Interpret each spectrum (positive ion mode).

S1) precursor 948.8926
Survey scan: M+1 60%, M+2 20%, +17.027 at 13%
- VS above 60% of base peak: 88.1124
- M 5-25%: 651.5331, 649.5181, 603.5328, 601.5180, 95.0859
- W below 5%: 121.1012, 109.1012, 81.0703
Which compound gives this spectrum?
Best ion formula, uncertain: C60H118NO6+. A better scan would help confirm this. Retention 20.4 min. Energy setting: 25.
Annotated peaks: 95.0859: C7H11+; 81.0703: C6H9+

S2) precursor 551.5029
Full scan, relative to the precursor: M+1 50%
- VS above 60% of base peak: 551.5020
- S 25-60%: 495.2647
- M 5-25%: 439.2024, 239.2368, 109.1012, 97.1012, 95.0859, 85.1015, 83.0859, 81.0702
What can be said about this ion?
Composition C35H67O4+; not identified further. Likely class: Glycerolipids. Retention 20.4 min. Energy setting: 25.
Annotated peaks: 551.5020: C35H67O4+ precursor; 239.2368: C16H31O+; 109.1012: C8H13+; 97.1012: C7H13+; 95.0859: C7H11+; 85.1015: C6H13+; 83.0859: C6H11+; 81.0702: C6H9+

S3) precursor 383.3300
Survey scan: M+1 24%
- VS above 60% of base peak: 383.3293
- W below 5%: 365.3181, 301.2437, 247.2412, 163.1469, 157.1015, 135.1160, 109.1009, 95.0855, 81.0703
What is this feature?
Tentatively 3,5-cholestadien-7-one, CC(C)CCCC(C)C1CCC2C3C(=O)C=C4C=CCCC4(C)C3CCC12C or a related isomer (C27H42O, [M+H]+). A better scan would help confirm this. Retention 20.4 min. Energy setting: 25.
Annotated peaks: 383.3293: C27H43O+ precursor; 157.1015: C12H13+; 109.1009: C8H13+; 95.0855: C7H11+; 81.0703: C6H9+

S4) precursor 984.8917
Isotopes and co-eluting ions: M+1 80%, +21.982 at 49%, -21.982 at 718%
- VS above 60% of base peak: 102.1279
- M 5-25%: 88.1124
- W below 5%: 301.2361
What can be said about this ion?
Best ion formula, uncertain: C63H118NO6+. Retention 20.4 min. Energy setting: 25.

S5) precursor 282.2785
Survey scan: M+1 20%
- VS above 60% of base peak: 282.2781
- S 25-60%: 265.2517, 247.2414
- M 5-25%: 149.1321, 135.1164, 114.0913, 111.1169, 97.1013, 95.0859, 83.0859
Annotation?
Tentatively the lipid FA 18:1 amide (C18H35NO, [M+H]+). Retention 20.5 min. Energy setting: 25.
Annotated peaks: 282.2781: C18H36NO+ precursor; 247.2414: C18H31+; 149.1321: C11H17+; 135.1164: C10H15+; 114.0913: C6H12NO+; 111.1169: C8H15+; 97.1013: C7H13+; 95.0859: C7H11+; 83.0859: C6H11+

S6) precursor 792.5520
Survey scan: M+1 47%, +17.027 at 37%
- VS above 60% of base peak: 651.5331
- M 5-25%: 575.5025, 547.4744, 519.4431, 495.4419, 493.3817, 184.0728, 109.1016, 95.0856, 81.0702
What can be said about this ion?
Composition C45H79NO8P+; not identified further. Retention 20.5 min. Energy setting: 25.

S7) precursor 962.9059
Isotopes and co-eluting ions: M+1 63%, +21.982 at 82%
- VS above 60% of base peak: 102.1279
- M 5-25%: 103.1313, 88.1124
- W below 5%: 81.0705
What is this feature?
Best ion formula, uncertain: C61H120NO6+. Retention 20.5 min. Energy setting: 25.

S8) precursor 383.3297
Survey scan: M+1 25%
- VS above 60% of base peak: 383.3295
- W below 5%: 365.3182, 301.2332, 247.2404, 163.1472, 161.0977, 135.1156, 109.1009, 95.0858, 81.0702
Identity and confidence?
Composition C27H43O+; not identified further. A better scan would help confirm this. Retention 20.6 min. Energy setting: 25.

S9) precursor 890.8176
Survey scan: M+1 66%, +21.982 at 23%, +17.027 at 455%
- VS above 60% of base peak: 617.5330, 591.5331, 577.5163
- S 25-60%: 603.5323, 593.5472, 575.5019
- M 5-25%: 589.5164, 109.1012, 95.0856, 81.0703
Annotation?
Composition C56H108NO6+; not identified further. A better scan would help confirm this. Retention 20.6 min. Energy setting: 25.

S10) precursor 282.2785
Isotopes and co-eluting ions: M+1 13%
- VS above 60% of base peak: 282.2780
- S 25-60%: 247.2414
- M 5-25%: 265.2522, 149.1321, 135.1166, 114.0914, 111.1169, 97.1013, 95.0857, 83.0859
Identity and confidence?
Tentatively the lipid FA 18:1 amide (C18H35NO, [M+H]+). Retention 20.6 min. Energy setting: 25.
Annotated peaks: 282.2780: C18H36NO+ precursor; 265.2522: C18H33O+; 247.2414: C18H31+; 149.1321: C11H17+; 135.1166: C10H15+; 114.0914: C6H12NO+; 111.1169: C8H15+; 97.1013: C7H13+; 95.0857: C7H11+; 83.0859: C6H11+

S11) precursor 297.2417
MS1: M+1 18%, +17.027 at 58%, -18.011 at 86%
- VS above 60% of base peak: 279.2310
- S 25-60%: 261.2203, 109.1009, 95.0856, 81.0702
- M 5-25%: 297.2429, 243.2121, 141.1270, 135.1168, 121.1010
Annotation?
Composition C18H33O3+; not identified further. Retention 20.6 min. Energy setting: 25.
Annotated peaks: 297.2429: C18H33O3+ precursor; 243.2121: C18H27+; 141.1270: C9H17O+; 135.1168: C10H15+; 121.1010: C9H13+; 109.1009: C8H13+; 95.0856: C7H11+; 81.0702: C6H9+

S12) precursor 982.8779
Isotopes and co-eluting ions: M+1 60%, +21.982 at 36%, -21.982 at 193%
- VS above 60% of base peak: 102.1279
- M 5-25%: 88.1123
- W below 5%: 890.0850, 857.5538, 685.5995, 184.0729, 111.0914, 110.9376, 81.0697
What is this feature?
Best ion formula, uncertain: C63H116NO6+. A better scan would help confirm this. Retention 20.6 min. Energy setting: 25.

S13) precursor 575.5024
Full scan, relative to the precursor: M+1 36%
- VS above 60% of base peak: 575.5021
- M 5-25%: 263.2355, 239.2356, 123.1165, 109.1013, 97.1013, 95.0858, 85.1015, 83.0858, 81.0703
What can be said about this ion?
Ion C37H67O4+, likely [M+H-H2O]+ of C37H68O5; structure open. Likely class: Glycerolipids. Retention 20.6 min. Energy setting: 25.
Annotated peaks: 575.5021: C37H67O4+ precursor; 123.1165: C9H15+; 109.1013: C8H13+; 97.1013: C7H13+; 95.0858: C7H11+; 85.1015: C6H13+; 83.0858: C6H11+; 81.0703: C6H9+

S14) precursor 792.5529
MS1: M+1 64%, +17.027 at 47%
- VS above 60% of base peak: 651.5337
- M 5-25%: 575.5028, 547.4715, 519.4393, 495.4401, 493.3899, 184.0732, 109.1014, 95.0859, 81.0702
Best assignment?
Composition C45H79NO8P+; not identified further. Retention 20.6 min. Energy setting: 25.

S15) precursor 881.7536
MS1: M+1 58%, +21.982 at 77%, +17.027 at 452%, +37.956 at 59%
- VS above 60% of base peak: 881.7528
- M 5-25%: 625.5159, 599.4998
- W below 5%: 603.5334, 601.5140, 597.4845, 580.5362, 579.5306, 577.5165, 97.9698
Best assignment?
Unknown. Retention 20.6 min. Energy setting: 25.

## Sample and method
Acquired on: Thermo Q Exactive Plus Orbitrap
Run type: pooled QC
Method: positive mode, reversed phase C18
Run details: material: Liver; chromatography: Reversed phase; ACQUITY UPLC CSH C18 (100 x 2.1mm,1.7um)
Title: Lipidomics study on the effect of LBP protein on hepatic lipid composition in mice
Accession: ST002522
